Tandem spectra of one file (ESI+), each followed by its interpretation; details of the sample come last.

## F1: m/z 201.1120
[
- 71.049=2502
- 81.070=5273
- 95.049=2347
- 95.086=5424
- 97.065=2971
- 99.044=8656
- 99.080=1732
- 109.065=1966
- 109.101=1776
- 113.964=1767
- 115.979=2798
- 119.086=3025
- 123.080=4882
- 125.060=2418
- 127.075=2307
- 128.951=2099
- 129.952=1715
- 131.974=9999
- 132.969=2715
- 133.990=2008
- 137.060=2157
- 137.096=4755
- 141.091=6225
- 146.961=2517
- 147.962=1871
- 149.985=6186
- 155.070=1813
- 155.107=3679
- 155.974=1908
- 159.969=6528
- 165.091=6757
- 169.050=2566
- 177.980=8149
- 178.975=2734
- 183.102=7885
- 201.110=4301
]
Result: Neutral losses: H2O to 183.102, 2 H2O to 165.091, C2H4O2 to 141.091, CH2O2 + H2O to 137.096. Ion formula probably C10H17O4+. Confidence 0.81. It comes off at 65 s.

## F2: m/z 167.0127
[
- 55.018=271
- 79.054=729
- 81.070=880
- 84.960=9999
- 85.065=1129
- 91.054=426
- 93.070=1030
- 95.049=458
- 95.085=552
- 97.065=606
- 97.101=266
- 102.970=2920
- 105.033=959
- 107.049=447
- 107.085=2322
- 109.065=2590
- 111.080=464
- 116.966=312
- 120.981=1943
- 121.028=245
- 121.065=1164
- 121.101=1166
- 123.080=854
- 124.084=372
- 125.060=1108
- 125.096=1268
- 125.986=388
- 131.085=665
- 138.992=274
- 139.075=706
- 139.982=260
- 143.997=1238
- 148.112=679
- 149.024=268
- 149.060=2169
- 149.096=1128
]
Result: Likely inorganic or metal-containing ion. This scan alone may not settle the call. Confidence 0.78. It comes off at 58 s.

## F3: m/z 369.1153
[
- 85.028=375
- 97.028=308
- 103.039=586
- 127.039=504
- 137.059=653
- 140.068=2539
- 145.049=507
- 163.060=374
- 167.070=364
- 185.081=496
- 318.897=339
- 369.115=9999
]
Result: Ion formula probably C15H22NaO9+. This scan alone may not settle the call. Confidence 0.72. It comes off at 64 s.
Possible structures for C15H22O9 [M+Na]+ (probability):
- aucubin, OCC1=CC(O)C2C=COC(OC3OC(CO)C(O)C(O)C3O)C12: 0.33
- other: 0.67

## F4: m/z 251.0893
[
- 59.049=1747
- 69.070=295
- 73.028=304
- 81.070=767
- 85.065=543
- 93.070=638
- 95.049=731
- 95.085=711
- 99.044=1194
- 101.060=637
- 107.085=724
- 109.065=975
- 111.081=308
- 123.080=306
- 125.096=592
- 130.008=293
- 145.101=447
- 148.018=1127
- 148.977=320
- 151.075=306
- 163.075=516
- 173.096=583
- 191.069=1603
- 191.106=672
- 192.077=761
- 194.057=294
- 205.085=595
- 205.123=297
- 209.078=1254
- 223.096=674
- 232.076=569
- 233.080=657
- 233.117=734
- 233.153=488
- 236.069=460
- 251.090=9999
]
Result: Neutral losses: C2H2O to 209.078, CH2O2 to 205.085, C2H4O2 to 191.069. Ion formula probably C11H16NaO5+. Another ion of the same compound would help confirm this. Confidence 0.90. It comes off at 64 s.

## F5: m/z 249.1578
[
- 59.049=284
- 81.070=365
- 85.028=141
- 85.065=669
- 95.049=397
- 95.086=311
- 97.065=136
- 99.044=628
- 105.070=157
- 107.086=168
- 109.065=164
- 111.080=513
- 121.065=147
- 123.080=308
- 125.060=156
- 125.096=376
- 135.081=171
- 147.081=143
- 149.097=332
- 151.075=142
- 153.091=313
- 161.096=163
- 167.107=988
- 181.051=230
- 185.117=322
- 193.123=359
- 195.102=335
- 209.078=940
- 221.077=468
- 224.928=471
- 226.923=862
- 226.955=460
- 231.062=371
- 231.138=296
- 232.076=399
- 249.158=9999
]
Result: Ion formula probably C12H22N2NaO2+. Another ion of the same compound would help confirm this. Confidence 0.70. It comes off at 58 s.

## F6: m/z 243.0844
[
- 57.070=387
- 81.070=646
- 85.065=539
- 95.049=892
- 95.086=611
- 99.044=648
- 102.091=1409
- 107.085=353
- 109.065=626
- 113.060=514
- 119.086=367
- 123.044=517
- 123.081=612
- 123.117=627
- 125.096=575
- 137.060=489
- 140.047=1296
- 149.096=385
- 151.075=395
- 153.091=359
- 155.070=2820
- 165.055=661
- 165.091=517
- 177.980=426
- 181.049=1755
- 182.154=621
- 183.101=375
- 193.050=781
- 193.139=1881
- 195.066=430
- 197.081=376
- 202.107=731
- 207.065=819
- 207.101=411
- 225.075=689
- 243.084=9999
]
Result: Small ions: 155.070 C8H11O3+, 109.065 C7H9O+, 99.044 C5H7O2+, 95.049 C6H7O+, 81.070 C6H9+. It comes off at 55 s.

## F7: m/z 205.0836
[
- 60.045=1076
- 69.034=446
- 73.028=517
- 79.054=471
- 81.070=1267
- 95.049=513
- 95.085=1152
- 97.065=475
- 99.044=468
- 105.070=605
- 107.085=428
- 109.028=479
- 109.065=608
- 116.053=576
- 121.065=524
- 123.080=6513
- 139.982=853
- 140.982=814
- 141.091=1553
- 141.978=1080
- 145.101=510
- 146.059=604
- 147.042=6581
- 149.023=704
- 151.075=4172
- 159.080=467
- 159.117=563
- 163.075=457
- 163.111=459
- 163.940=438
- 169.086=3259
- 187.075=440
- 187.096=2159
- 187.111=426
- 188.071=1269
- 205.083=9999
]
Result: Ion formula probably C10H14NaO3+. This scan alone may not settle the call. Confidence 0.84. It comes off at 69 s.

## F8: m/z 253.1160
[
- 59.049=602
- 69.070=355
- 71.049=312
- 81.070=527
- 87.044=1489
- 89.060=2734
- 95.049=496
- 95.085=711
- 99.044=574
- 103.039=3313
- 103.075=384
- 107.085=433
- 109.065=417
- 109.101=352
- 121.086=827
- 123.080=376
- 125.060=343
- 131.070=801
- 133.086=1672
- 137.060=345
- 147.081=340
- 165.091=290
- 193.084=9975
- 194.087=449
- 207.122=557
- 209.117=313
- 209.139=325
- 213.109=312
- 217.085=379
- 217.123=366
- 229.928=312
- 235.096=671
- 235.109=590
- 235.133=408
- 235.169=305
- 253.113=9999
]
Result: Small ions: 133.086 C6H13O3+, 121.086 C5H13O3+, 103.039 C4H7O3+, 89.060 C4H9O2+, 87.044 C4H7O2+. Possible markers: 133.086 (polyethylene glycol unit), 89.060 (polyethylene glycol unit). Formula candidates: C10H18N2NaO4+ 0.12. It comes off at 59 s.

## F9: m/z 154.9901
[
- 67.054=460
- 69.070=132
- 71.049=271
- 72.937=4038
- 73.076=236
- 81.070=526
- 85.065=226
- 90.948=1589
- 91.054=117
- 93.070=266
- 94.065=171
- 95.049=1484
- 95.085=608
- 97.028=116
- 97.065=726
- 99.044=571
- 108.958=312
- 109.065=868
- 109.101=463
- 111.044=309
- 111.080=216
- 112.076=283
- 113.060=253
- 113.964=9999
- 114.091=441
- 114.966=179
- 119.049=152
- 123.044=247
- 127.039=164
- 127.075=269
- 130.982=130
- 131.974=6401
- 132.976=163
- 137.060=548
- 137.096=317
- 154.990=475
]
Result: Likely inorganic or metal-containing ion. Confidence 0.80. It comes off at 59 s.

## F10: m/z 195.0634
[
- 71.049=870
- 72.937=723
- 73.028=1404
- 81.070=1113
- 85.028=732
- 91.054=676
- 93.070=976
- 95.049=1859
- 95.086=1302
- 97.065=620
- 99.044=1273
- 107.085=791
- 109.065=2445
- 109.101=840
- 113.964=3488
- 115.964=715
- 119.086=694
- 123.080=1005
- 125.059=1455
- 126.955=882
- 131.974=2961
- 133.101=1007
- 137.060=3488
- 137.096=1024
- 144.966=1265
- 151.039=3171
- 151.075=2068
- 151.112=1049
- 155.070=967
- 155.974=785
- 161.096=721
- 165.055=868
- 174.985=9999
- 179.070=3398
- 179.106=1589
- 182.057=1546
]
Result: Main product ions: 137.060 C8H9O2+, 109.065 C7H9O+, 95.049 C6H7O+. Ion formula probably C8H12NaO4+. Much of the strong signal is not assigned to this ion. It comes off at 60 s.

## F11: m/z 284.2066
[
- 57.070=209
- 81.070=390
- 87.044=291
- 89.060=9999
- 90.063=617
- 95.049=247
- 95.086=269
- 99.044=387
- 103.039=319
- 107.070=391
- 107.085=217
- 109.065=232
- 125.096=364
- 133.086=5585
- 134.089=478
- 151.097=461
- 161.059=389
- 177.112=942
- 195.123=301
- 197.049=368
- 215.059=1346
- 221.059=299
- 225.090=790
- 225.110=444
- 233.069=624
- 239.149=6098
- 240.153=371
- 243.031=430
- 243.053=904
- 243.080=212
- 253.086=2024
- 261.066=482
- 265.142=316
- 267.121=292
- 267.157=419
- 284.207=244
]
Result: Neutral losses: C2H7N to 239.149. Ion C12H30NO6+, likely [M+NH4]+ of C12H26O6; structure open. This scan alone may not settle the call. Confidence 0.71. It comes off at 60 s.

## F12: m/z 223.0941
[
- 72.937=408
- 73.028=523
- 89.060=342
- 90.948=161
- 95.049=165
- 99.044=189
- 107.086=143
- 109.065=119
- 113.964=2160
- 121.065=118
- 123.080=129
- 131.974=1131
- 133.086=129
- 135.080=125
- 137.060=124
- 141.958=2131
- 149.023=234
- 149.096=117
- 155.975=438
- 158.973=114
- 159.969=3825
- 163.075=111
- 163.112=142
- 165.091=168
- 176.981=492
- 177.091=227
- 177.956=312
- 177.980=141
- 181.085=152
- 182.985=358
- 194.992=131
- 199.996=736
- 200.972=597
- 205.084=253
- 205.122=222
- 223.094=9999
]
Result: Ion formula probably C10H16NaO4+. Another ion of the same compound would help confirm this. It comes off at 67 s.

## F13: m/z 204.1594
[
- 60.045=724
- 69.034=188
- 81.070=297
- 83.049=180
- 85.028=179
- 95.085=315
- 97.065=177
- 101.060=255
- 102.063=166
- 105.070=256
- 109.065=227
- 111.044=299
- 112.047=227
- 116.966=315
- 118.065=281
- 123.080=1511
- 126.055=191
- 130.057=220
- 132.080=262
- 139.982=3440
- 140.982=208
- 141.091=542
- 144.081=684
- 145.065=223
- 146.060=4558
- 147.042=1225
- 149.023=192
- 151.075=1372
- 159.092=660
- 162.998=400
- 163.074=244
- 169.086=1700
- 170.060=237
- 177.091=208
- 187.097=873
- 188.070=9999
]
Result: Ion formula probably C10H22NO3+. This scan alone may not settle the call. Much of the strong signal is not assigned to this ion. It comes off at 57 s.

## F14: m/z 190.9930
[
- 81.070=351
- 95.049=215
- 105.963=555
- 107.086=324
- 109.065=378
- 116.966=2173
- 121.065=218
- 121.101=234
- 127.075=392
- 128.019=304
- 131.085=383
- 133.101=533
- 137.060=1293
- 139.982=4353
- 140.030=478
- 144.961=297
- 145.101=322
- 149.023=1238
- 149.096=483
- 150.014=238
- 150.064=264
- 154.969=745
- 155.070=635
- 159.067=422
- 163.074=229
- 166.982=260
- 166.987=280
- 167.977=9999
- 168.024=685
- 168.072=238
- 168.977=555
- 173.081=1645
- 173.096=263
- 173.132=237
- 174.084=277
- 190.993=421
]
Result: Likely inorganic or metal-containing ion. This scan alone may not settle the call. Confidence 0.78. It comes off at 58 s.

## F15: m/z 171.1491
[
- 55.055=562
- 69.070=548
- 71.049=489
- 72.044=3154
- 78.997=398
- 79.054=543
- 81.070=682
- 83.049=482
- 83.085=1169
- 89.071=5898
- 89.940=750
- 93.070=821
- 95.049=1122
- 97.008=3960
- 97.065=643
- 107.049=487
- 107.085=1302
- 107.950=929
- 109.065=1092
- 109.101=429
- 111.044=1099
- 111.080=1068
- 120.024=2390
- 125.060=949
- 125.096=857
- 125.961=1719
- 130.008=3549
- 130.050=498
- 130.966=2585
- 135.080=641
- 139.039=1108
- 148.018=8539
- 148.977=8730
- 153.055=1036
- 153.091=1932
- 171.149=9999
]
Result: Ion formula probably C9H19N2O+. This scan alone may not settle the call. Much of the strong signal is not assigned to this ion. It comes off at 59 s.

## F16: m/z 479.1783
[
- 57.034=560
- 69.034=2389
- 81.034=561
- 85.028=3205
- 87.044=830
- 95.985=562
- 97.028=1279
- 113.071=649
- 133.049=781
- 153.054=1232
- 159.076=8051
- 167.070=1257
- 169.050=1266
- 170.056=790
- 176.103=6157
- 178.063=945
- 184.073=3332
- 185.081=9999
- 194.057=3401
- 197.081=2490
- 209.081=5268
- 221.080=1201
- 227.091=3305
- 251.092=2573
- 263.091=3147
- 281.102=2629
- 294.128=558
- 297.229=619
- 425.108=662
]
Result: Small ions: 169.050 C8H9O4+, 159.076 C6H11N2O3+, 97.028 C5H5O2+, 85.028 C4H5O2+, 69.034 C4H5O+. It comes off at 63 s.

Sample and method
Source given for the study: built environment
Mass spectrometer: Q Exactive
Study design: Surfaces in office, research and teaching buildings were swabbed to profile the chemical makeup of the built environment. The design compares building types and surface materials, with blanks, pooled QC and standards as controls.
Sample: setting: teaching building; extract: 50% ethanol; surface location: Table; method: C18 positive ESI Q Exactive Plus; material: wood surface swab
Study: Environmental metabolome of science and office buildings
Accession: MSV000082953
